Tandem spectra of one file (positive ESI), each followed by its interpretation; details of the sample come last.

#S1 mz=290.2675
56.0498 428 C3H6N+
57.0692 109 C4H9+
58.0647 235 C3H8N+
71.0855 116 C5H11+
72.0803 89 C4H10N+
74.0608 277 C3H8NO+
100.1138 180
122.0819 279 C4H12NO3+
124.0743 52
127.0372 176
133.0634 64
137.0556 44
176.1037 70
205.8596 37
242.2464 918 C15H32NO+ (CH4O2 lost)
273.2589 98
290.2692 999 precursor
Likely formula C16H35NO3 ([M+H]+, ion C16H36NO3+). Likely class: Organonitrogen compounds.
Possible structures for C16H35NO3 [M+H]+ (probability): 49% N,N-bis(2-hydroxyethyl)dodecan-1-amine oxide, CCCCCCCCCCCC[N+]([O-])(CCO)CCO; 51% none of these

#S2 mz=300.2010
45.0341 699 C2H5O+
69.0668 46
78.9820 72
82.9435 107
89.0599 999 C4H9O2+ from *CCOCCO
104.0740 44
123.0798 88 C8H11O+
133.0831 181
151.0886 80
206.8681 43
210.1857 214
240.2304 53
Likely Hexaethylene glycol, OCCOCCOCCOCCOCCOCCO (C12H26O7, [M+NH4]+).
Possible structures for C12H26O7 [M+NH4]+ (probability): 88% Hexaethylene glycol, OCCOCCOCCOCCOCCOCCO; 12% none of these

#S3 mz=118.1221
44.0503 671 C2H6N+ (C4H10O lost)
45.0339 254 C2H5O+ (C4H11N lost)
58.0654 588 C3H8N+ (C3H8O lost)
59.0733 999
72.0811 619 C4H10N+ (C2H6O lost)
74.0964 258 C4H12N+ (C2H4O lost)
100.1120 445 C6H14N+ (H2O lost)
118.1223 201 precursor
Likely N,N-Diethylethanolamine, CCN(CC)CCO (C6H15NO, [M+H]+). Likely class: Organonitrogen compounds.
Possible structures for C6H15NO [M+H]+ (probability): 80% N,N-Diethylethanolamine, CCN(CC)CCO; 20% none of these

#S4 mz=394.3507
45.0339 195 C2H5O+
45.0456 191
71.0858 61 C5H11+
85.0292 48 C4H5O2+
89.0604 214
107.9634 58
133.0854 406
169.0210 117
177.1109 226
195.1225 999 C8H19O5+
263.1272 80
333.2715 92
334.2808 40
Likely formula C21H44O5 ([M+NH4]+, ion C21H48NO5+). Likely class: Organooxygen compounds.
Possible structures for C21H44O5 [M+NH4]+ (probability): 16% 2-[2-[2-(2-tridecoxyethoxy)ethoxy]ethoxy]ethanol, CCCCCCCCCCCCCOCCOCCOCCOCCO; 3% CCCCCCCCCCCC(C)OCCOCCOCCOCCO (in silico); 81% none of these

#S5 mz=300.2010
45.0338 331 C2H5O+
85.1000 72 C6H13+
89.0599 999 C4H9O2+ from *CCOCCO
133.0847 394 C6H13O3+ from *CCOCCOCCO
175.1080 80
210.1825 101
220.1656 60
Likely Hexaethylene glycol, OCCOCCOCCOCCOCCOCCO (C12H26O7, [M+NH4]+).
Possible structures for C12H26O7 [M+NH4]+ (probability): 89% Hexaethylene glycol, OCCOCCOCCOCCOCCOCCO; 11% none of these

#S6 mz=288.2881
45.0328 52 C2H5O+
45.0441 154
57.0698 130 C4H9+
72.0451 68 C3H6NO+
88.0764 105 C4H10NO+
97.0644 111 C6H9O+
98.0698 75
102.0897 21 C5H12NO+
106.0859 449 C4H12NO2+
111.0429 44
123.0816 52
139.1074 19
161.0949 92
165.1093 35
183.0945 36
197.1119 84
244.2532 35
270.2829 71
288.2893 999 precursor
Tentative composition C17H38NO2+.

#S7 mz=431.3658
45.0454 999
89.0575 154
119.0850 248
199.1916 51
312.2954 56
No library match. Formula candidates: C27H47N2O2+ (score 0.09, explains 64%).

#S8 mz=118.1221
44.0501 510 C2H6N+ (C4H10O lost)
45.0340 308 C2H5O+ (C4H11N lost)
58.0655 883 C3H8N+ (C3H8O lost)
59.0733 999
72.0811 493 C4H10N+ (C2H6O lost)
74.0961 87 C4H12N+ (C2H4O lost)
100.1122 337 C6H14N+ (H2O lost)
118.1223 194 precursor
Likely N,N-Diethylethanolamine, CCN(CC)CCO (C6H15NO, [M+H]+). Likely class: Organonitrogen compounds.
Possible structures for C6H15NO [M+H]+ (probability): 80% N,N-Diethylethanolamine, CCN(CC)CCO; 20% none of these

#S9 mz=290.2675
55.0541 35 C4H7+
56.0498 326 C3H6N+
71.0853 205 C5H11+
74.0607 226 C3H8NO+
85.1011 105 C6H13+
88.0729 64
118.0863 33 C5H12NO2+
122.0811 118 C4H12NO3+
160.1081 52
169.0851 111
206.1381 36
217.9846 102
219.1760 95
242.2490 465 C15H32NO+ (CH4O2 lost)
242.8625 50
242.9546 36
248.1423 21
272.2543 185
288.1989 85
290.2686 999 precursor
Likely formula C16H35NO3 ([M+H]+, ion C16H36NO3+).
Possible structures for C16H32O3 [M+NH4]+ (probability): 13% hydroxyhexadecanoate, CCCCCCCCCCCCCCC(O)C(=O)O; 87% none of these

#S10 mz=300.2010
45.0336 637 C2H5O+
45.0459 215
89.0600 999 C4H9O2+ from *CCOCCO
109.1012 129 C8H13+
115.0567 117
133.0857 224 C6H13O3+ from *CCOCCOCCO
139.0787 132
147.1167 168 C11H15+
177.1093 52
210.1801 126
Likely Hexaethylene glycol, OCCOCCOCCOCCOCCOCCO (C12H26O7, [M+NH4]+).
Possible structures for C12H26O7 [M+NH4]+ (probability): 88% Hexaethylene glycol, OCCOCCOCCOCCOCCOCCO; 12% none of these

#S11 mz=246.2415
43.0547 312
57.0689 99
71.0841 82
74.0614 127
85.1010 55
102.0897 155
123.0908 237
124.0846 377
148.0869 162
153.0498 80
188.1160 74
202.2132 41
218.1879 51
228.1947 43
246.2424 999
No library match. No confident formula. By mass alone: 85.1010 C6H13+, 71.0841 C5H11+, 57.0689 C4H9+, 43.0547 C3H7+.

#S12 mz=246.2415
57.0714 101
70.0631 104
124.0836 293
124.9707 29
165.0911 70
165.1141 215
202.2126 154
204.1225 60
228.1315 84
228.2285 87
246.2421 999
Tentative composition C14H32NO2+.

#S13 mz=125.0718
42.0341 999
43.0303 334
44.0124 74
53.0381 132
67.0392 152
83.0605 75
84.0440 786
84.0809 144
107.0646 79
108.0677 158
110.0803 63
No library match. No confident formula. By mass alone: 83.0605 C4H7N2+, 42.0341 C2H4N+.

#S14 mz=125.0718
41.0387 330 C3H5+ (C3H4N2O lost)
42.0343 999 C2H4N+ (C4H5NO lost)
43.0185 231 C2H3O+ (C4H6N2 lost)
43.0364 63
44.0131 51 CH2NO+ (C5H7N lost)
53.0397 224 C4H5+ (C2H4N2O lost)
69.0340 198 C4H5O+ (C2H4N2 lost)
69.0445 169 C3H5N2+ (C3H4O lost)
82.0613 180
84.0434 742 C4H6NO+ (C2H3N lost)
84.0629 222
93.0556 159
97.0635 183
108.0798 62
125.0702 578 precursor
Tentative composition C6H9N2O+.

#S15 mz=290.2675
44.0498 44 C2H6N+
45.0332 37 C2H5O+
54.9295 29
56.0487 77 C3H6N+
57.0698 370 C4H9+
58.0655 205 C3H8N+
74.0583 44 C3H8NO+
75.0633 73
85.1007 133 C6H13+
122.0759 32
172.9552 71
190.1008 88
216.9727 39
242.2448 460
290.2694 999 precursor
The ion is C16H36NO3+. This scan alone may not settle the call.
Possible structures for C16H35NO3 [M+H]+ (probability): 46% N,N-bis(2-hydroxyethyl)dodecan-1-amine oxide, CCCCCCCCCCCC[N+]([O-])(CCO)CCO; 54% none of these

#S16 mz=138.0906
67.0545 28 C5H7+ (C3H5NO lost)
80.0610 30
82.0646 27 C5H8N+ (C3H4O lost)
91.0546 47 C7H7+ (CH5NO lost)
94.0640 52 C6H8N+ (C2H4O lost)
95.0726 122
96.0814 53 C6H10N+ (C2H2O lost)
121.0881 573
122.0614 54 C7H8NO+ (CH4 lost)
123.0664 57
138.0907 999 precursor
Likely formula C8H11NO ([M+H]+, ion C8H12NO+).
Possible structures (probability): 25% 2,4,6-Trimethylpyridine 1-oxide, Cc1cc(C)[n+]([O-])c(C)c1 as [M+H]+; 13% 1-hydroxy-2,4,5-trimethylpyridin-1-ium, Cc1cc(C)[n+](O)cc1C as [M]+; 9% 1-hydroxy-2,3,6-trimethylpyridin-1-ium, Cc1ccc(C)[n+](O)c1C as [M]+; 7% 1-hydroxy-2,3,4-trimethylpyridin-1-ium, Cc1cc[n+](O)c(C)c1C as [M]+; 4% 2,3,5-trimethyl-1-oxidopyridin-1-ium, Cc1cc(C)c(C)[n+]([O-])c1 as [M+H]+; 42% none of these

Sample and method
Source: Homo sapiens
Acquired on: 6545 Q-TOF LC/MS
Data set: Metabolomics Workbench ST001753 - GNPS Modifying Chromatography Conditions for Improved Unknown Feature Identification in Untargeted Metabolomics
